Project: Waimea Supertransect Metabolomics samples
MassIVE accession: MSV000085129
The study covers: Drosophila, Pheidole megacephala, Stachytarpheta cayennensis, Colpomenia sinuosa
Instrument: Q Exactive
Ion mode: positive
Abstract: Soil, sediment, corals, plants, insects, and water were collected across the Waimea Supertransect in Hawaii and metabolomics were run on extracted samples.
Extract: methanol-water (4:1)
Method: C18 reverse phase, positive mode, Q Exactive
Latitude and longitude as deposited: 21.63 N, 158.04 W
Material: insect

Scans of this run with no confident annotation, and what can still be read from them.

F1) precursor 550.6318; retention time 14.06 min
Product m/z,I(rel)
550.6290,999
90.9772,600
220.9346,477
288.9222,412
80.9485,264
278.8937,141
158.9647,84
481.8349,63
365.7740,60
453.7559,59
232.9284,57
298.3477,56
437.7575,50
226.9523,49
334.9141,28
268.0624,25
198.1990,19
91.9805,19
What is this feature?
Reads as inorganic or metal-containing ion. Estimated probability 0.80.

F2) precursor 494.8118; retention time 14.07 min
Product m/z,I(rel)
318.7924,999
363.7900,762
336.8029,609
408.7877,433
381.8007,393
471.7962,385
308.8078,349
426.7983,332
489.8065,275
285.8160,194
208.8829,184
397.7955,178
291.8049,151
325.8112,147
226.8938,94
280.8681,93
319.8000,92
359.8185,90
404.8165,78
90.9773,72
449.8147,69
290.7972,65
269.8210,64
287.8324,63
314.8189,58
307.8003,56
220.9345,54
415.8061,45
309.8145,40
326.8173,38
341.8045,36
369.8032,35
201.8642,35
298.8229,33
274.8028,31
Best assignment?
Reads as inorganic or metal-containing ion. Estimated probability 0.80.

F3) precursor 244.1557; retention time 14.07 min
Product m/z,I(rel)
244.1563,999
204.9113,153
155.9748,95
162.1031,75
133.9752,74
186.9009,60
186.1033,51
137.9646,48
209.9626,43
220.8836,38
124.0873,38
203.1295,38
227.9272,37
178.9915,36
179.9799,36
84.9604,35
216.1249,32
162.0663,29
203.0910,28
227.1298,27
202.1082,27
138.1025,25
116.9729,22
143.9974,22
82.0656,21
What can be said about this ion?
Precursor loses NH3 to 227.1298, C2H4 to 216.1249. Low-mass fragments fit 162.1031 C9H12N3+, 124.0873 C6H10N3+, 82.0656 C5H8N+.

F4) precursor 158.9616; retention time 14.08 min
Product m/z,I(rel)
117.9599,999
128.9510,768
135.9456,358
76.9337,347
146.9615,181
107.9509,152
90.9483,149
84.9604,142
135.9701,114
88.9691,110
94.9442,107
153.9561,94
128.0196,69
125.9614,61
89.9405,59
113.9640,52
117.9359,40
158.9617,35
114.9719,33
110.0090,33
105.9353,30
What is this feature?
Reads as inorganic or metal-containing ion. Estimated probability 0.80.

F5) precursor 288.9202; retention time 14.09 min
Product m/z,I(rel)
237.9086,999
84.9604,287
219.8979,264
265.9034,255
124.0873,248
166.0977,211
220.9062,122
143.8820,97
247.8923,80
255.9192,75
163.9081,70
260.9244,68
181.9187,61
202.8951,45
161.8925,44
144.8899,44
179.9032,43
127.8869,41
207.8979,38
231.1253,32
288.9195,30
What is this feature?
Reads as inorganic or metal-containing ion. Estimated probability 0.80.

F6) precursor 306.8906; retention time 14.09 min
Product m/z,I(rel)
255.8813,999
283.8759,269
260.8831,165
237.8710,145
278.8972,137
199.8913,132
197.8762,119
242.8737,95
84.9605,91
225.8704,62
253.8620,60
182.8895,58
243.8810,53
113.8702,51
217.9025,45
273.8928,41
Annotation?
Reads as inorganic or metal-containing ion. Estimated probability 0.80.

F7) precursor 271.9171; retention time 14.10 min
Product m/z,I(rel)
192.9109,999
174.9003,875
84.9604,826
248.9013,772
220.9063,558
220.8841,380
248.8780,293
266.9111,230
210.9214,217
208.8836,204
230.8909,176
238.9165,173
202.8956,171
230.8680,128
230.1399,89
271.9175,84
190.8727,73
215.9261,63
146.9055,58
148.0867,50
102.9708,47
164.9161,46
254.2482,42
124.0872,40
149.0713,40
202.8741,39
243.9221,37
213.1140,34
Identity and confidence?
Reads as inorganic or metal-containing ion. Estimated probability 0.80.

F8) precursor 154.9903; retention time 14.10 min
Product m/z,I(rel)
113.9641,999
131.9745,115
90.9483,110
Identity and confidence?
Reads as inorganic or metal-containing ion. Estimated probability 0.65.

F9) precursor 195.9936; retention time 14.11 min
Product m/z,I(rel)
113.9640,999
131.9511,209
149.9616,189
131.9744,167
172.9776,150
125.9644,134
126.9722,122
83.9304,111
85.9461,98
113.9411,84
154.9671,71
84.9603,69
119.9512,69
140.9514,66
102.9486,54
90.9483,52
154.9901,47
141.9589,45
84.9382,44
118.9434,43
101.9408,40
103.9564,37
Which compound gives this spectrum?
Reads as inorganic or metal-containing ion. Estimated probability 0.80.

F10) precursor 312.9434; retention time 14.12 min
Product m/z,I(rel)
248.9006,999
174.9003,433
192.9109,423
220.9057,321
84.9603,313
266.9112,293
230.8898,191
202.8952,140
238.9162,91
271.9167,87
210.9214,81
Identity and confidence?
Reads as inorganic or metal-containing ion. Estimated probability 0.80.

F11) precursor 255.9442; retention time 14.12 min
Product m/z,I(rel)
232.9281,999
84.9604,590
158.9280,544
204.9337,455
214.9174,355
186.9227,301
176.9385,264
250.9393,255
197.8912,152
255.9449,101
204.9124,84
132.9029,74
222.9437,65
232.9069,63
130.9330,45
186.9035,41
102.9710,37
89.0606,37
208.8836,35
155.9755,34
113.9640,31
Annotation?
Reads as inorganic or metal-containing ion. Estimated probability 0.80.

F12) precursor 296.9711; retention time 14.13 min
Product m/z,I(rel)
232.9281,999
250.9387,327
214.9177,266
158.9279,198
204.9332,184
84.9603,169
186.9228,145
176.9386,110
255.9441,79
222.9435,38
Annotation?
Reads as inorganic or metal-containing ion. Estimated probability 0.80.

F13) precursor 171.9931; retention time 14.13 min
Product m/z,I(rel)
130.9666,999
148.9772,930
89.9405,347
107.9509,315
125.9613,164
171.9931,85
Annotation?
Reads as inorganic or metal-containing ion. Estimated probability 0.80.

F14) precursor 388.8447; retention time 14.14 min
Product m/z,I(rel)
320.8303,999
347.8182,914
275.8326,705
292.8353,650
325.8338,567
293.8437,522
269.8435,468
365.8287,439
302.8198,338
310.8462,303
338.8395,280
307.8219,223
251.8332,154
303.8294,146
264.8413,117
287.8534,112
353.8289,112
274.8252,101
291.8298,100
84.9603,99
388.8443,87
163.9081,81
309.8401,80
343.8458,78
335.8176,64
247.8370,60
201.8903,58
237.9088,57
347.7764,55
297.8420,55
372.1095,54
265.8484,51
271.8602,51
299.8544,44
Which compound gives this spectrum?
Reads as inorganic or metal-containing ion. Estimated probability 0.80.

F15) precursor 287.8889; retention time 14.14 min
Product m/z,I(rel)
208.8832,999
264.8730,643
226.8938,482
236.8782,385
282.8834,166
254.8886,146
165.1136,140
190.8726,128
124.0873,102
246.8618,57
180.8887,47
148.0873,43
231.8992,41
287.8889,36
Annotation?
Reads as inorganic or metal-containing ion. Estimated probability 0.80.

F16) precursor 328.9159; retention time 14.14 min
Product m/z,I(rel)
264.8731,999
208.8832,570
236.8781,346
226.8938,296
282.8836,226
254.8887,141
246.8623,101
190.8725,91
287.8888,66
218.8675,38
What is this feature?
Reads as inorganic or metal-containing ion. Estimated probability 0.80.
